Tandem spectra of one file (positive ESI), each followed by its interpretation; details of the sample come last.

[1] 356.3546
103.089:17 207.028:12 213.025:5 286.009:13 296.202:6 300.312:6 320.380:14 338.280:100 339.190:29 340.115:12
Tentative composition C22H46NO2+. This scan alone may not settle the call. Some main peaks are unassigned, so the spectrum may be mixed. Elutes at 1.1 min.

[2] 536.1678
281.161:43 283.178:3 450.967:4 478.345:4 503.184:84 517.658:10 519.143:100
Reads as siloxane background ion. This scan alone may not settle the call. Confidence 0.93. Elutes at 1.0 min.

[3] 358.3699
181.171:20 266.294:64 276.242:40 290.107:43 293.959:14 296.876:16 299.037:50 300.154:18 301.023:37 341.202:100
Tentative composition C22H48NO2+. This scan alone may not settle the call. Some main peaks are unassigned, so the spectrum may be mixed. Elutes at 0.8 min.

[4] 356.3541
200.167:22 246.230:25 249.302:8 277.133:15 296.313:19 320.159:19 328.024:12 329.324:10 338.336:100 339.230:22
Composition C22H46NO2+; not identified further. This scan alone may not settle the call. Some main peaks are unassigned, so the spectrum may be mixed. Elutes at 0.9 min.

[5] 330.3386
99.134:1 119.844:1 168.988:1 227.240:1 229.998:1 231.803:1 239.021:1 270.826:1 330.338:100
Tentative composition C20H44NO2+. This scan alone may not settle the call. Elutes at 0.9 min.

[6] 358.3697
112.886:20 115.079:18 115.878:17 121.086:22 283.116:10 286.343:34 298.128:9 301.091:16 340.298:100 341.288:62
Tentative composition C22H48NO2+. Some main peaks are unassigned, so the spectrum may be mixed. Elutes at 1.0 min.

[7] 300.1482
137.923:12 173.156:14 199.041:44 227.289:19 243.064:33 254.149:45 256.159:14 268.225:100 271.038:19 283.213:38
Tentative composition C14H23ClN3O2+. This scan alone may not settle the call. Some main peaks are unassigned, so the spectrum may be mixed. Elutes at 0.7 min.

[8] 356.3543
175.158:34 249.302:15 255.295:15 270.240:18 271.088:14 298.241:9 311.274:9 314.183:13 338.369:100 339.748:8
Tentative composition C22H46NO2+. This scan alone may not settle the call. Some main peaks are unassigned, so the spectrum may be mixed. Elutes at 0.7 min.

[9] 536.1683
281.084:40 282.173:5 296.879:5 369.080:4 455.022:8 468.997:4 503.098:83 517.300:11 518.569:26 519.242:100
Reads as siloxane background ion. This scan alone may not settle the call. Confidence 0.93. Elutes at 0.8 min.

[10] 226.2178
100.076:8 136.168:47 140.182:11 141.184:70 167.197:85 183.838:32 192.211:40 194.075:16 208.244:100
Tentative composition C14H28NO+. This scan alone may not settle the call. Some main peaks are unassigned, so the spectrum may be mixed. Elutes at 0.9 min.

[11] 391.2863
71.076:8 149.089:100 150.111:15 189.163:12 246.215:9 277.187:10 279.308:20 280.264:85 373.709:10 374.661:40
Tentative composition C24H39O4+. This scan alone may not settle the call. Some main peaks are unassigned, so the spectrum may be mixed. Elutes at 0.8 min.

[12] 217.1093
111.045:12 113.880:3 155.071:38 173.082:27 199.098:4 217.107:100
Precursor loses H2O to 199.098. Small ions: 173.082 C8H13O4+, 155.071 C8H11O3+, 111.045 C6H7O2+. Elutes at 1.0 min.

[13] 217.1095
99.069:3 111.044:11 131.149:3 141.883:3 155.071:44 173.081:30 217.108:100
Small ions: 173.081 C8H13O4+, 155.071 C8H11O3+. Elutes at 0.7 min.

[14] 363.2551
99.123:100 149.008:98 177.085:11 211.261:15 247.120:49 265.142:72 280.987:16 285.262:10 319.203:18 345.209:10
Tentative composition C22H35O4+. This scan alone may not settle the call. Some main peaks are unassigned, so the spectrum may be mixed. Elutes at 0.7 min.

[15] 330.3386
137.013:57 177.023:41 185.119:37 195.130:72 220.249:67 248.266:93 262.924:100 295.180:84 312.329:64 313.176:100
Tentative composition C20H44NO2+. This scan alone may not settle the call. Some main peaks are unassigned, so the spectrum may be mixed. Elutes at 0.9 min.

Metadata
Organism or sample type: Homo sapiens
Mass spectrometer: LTQ Orbitrap Velos
Study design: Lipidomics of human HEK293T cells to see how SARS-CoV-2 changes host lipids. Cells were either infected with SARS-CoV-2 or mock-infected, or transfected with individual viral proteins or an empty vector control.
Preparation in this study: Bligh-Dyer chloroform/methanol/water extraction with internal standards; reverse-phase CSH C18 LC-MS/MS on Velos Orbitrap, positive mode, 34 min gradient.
Treatment: viral protein orf6 plasmid
Strain: HEK293T
Material: cells
Time: 48 h
Project: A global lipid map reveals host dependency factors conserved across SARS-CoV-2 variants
